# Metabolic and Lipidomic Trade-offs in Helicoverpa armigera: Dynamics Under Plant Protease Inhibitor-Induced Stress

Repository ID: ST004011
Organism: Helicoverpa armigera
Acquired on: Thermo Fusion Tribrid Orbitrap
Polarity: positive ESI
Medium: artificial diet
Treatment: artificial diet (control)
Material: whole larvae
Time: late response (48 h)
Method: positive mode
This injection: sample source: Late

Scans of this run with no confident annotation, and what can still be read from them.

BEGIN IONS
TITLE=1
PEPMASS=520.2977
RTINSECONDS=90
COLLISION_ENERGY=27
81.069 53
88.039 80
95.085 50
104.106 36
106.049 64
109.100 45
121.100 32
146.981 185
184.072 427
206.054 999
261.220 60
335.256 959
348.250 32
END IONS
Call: Low-mass fragments fit 106.049 C3H8NO3+, 95.085 C7H11+, 88.039 C3H6NO2+, 81.069 C6H9+. No confident formula. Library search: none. The spectrum may be mixed.

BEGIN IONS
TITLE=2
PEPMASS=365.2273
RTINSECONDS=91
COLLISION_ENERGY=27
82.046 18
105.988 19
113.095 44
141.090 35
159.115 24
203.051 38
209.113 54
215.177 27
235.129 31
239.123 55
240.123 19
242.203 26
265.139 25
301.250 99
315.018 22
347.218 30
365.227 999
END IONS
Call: Low-mass fragments fit 141.090 C8H13O2+, 113.095 C7H13O+. No confident formula. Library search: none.

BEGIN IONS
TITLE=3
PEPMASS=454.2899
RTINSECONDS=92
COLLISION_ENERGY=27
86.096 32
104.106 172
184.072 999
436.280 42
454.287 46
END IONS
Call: A weak lead: LPC 13:0, C21H44NO7P, [M+H]+. (p = 0.69) The spectrum may be mixed.
Peak assignments: 104.106 = C5H14NO+ | 184.072 = C5H15NO4P+ | 436.280 = C21H43NO6P+ | 454.287 = precursor

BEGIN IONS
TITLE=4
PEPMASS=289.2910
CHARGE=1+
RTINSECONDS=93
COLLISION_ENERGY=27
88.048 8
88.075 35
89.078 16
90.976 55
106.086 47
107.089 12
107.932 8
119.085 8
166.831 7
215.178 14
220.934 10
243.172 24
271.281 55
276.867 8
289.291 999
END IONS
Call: Low-mass fragments fit 88.075 C4H10NO+. No confident formula. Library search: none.

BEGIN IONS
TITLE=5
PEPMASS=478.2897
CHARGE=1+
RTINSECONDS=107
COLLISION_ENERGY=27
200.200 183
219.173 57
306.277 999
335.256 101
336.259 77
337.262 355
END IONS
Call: Candidate ion formulas, none certain: C25H40N3O6+ (score 0.16, explains 100%). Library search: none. The spectrum may be mixed.

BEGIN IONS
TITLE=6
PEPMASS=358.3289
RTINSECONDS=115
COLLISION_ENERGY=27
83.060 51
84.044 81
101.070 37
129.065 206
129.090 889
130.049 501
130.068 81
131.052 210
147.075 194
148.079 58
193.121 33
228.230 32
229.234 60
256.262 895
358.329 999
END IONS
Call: Low-mass fragments fit 147.075 C5H11N2O3+, 130.049 C5H8NO3+, 129.090 C7H13O2+, 129.065 C5H9N2O2+, 84.044 C4H6NO+, 83.060 C4H7N2+. No confident formula. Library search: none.

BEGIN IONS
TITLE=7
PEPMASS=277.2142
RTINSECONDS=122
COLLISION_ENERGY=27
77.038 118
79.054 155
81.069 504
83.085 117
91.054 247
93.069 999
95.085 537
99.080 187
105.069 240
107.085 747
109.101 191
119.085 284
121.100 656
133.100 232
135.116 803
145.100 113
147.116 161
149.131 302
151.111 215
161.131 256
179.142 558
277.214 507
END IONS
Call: Low-mass fragments fit 161.131 C12H17+, 149.131 C11H17+, 147.116 C11H15+, 145.100 C11H13+, 135.116 C10H15+, 133.100 C10H13+, 121.100 C9H13+, 119.085 C9H11+, 109.101 C8H13+, 107.085 C8H11+, 105.069 C8H9+, 99.080 C6H11O+, 95.085 C7H11+, 93.069 C7H9+, 91.054 C7H7+, 83.085 C6H11+, 81.069 C6H9+, 79.054 C6H7+, 77.038 C6H5+. No confident formula. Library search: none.

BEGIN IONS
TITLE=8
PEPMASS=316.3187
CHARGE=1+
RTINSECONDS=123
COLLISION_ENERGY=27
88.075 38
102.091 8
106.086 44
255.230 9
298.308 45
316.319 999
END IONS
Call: Low-mass fragments fit 106.086 C4H12NO2+, 102.091 C5H12NO+, 88.075 C4H10NO+. No confident formula. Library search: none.

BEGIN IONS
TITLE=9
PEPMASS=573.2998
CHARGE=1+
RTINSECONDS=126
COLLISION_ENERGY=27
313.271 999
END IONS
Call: Ion formula probably C23H41N8O9+. The call may need more than this one scan. (p = 0.55)

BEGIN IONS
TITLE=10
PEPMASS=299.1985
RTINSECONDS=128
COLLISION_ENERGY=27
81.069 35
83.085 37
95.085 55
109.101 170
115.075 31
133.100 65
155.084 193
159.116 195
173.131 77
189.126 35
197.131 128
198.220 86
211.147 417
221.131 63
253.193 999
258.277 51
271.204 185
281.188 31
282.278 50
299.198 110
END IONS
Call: Composition C18H28NaO2+; not identified further. This ion alone may not settle the call.

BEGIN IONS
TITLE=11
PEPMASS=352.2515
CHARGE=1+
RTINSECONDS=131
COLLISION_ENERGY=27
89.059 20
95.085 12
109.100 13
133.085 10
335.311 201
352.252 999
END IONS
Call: Low-mass fragments fit 133.085 C6H13O3+, 109.100 C8H13+, 95.085 C7H11+, 89.059 C4H9O2+. No confident formula. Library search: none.

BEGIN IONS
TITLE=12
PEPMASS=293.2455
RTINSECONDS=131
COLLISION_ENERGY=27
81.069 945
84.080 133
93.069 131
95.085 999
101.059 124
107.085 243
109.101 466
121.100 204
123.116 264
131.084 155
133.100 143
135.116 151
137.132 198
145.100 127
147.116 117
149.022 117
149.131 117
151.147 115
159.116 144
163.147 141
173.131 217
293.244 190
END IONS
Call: Low-mass fragments fit 163.147 C12H19+, 151.147 C11H19+, 149.131 C11H17+, 147.116 C11H15+, 137.132 C10H17+, 135.116 C10H15+, 133.100 C10H13+, 123.116 C9H15+, 121.100 C9H13+, 109.101 C8H13+, 107.085 C8H11+, 95.085 C7H11+, 93.069 C7H9+, 84.080 C5H10N+, 81.069 C6H9+. No confident formula. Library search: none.

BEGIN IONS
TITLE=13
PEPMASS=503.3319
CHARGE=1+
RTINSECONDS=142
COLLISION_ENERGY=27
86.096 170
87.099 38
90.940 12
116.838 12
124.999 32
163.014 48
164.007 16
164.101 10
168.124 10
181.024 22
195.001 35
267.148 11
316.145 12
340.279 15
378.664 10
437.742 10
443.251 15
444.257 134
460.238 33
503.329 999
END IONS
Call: A weak lead: LPC 18:2, C26H50NO7P, [M+H-H2O]+. What was isolated is the M+1 isotope of that ion. (p = 0.65)

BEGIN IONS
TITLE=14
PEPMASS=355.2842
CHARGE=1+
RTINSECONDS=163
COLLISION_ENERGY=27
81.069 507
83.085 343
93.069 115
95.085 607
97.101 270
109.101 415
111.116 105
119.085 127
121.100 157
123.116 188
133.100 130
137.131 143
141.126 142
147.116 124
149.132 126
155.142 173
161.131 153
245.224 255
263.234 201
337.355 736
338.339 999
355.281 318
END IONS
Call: Composition C21H39O4+; not identified further. (p = 1.00).
Peak assignments: 81.069 = C6H9+ | 83.085 = C6H11+ | 93.069 = C7H9+ | 95.085 = C7H11+ | 97.101 = C7H13+ | 109.101 = C8H13+ | 111.116 = C8H15+ | 119.085 = C9H11+ | 121.100 = C9H13+ | 123.116 = C9H15+ | 133.100 = C10H13+ | 137.131 = C10H17+ | 141.126 = C9H17O+ | 147.116 = C11H15+ | 149.132 = C11H17+ | 155.142 = C10H19O+ | 161.131 = C12H17+ | 245.224 = C18H29+ | 263.234 = C18H31O+ | 355.281 = precursor

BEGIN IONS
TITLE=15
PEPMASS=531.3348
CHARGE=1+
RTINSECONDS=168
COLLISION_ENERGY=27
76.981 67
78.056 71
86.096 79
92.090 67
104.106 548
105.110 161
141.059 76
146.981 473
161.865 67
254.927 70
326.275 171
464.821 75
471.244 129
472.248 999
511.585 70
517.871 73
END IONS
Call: Low-mass fragments fit 104.106 C5H14NO+, 86.096 C5H12N+. No confident formula. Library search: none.

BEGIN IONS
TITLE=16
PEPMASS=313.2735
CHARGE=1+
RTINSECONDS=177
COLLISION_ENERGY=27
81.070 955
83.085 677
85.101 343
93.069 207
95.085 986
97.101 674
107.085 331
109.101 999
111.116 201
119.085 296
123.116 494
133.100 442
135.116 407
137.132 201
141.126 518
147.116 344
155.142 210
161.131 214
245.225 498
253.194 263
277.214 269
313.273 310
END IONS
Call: A weak lead: FA 18:1;O methyl ester, C19H36O3, [M+H]+. (p = 0.58).
Peak assignments: 81.070 = C6H9+ | 83.085 = C6H11+ | 85.101 = C6H13+ | 93.069 = C7H9+ | 95.085 = C7H11+ | 97.101 = C7H13+ | 107.085 = C8H11+ | 109.101 = C8H13+ | 111.116 = C8H15+ | 119.085 = C9H11+ | 123.116 = C9H15+ | 133.100 = C10H13+ | 135.116 = C10H15+ | 137.132 = C10H17+ | 141.126 = C9H17O+ | 147.116 = C11H15+ | 155.142 = C10H19O+ | 161.131 = C12H17+ | 245.225 = C18H29+ | 313.273 = precursor

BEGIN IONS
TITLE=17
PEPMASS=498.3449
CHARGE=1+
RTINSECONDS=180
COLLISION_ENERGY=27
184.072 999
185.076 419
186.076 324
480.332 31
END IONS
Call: Ion formula probably C24H51NO7P+. What was isolated is the M+2 isotope of that ion. (p = 0.76)

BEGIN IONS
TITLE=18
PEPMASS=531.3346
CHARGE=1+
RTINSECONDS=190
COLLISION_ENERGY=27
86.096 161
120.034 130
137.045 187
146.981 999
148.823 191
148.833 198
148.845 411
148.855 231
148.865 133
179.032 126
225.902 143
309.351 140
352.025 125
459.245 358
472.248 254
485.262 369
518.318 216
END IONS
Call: Low-mass fragments fit 137.045 C5H5N4O+, 86.096 C5H12N+. No confident formula. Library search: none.

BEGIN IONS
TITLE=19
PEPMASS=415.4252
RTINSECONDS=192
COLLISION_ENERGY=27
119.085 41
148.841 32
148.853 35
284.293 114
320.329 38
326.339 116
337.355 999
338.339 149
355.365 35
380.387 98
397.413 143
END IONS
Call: Mass differences fit H2O to 397.413. Candidate ion formulas, none certain: C25H55N2O2+ (score 0.82, explains 76%). Top candidate: [M+H]+ of C25H54N2O2. If C25H55N2O2+: main product ions: 397.413 C25H53N2O+, 380.387 C25H50NO+, 338.339 C22H44NO+, 337.355 C22H45N2+, 326.339 C21H44NO+, 284.293 C18H38NO+, 119.085 C9H11+. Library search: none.

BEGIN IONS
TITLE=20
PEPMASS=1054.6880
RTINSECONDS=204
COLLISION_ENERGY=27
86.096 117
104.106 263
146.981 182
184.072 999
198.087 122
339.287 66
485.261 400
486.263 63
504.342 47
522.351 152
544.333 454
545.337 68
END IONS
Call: Low-mass fragments fit 104.106 C5H14NO+, 86.096 C5H12N+. No confident formula. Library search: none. The spectrum may be mixed.

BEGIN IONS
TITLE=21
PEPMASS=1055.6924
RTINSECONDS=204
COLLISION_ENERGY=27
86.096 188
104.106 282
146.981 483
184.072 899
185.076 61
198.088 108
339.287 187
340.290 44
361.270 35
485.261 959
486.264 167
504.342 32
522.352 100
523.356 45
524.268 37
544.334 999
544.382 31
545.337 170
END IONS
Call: Low-mass fragments fit 104.106 C5H14NO+, 86.096 C5H12N+. No confident formula. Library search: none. The spectrum may be mixed.

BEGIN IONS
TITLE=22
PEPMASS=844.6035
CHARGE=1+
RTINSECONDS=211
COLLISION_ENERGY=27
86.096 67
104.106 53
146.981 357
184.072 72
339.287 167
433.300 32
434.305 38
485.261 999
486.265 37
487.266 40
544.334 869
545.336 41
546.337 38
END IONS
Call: Low-mass fragments fit 104.106 C5H14NO+, 86.096 C5H12N+. No confident formula. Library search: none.
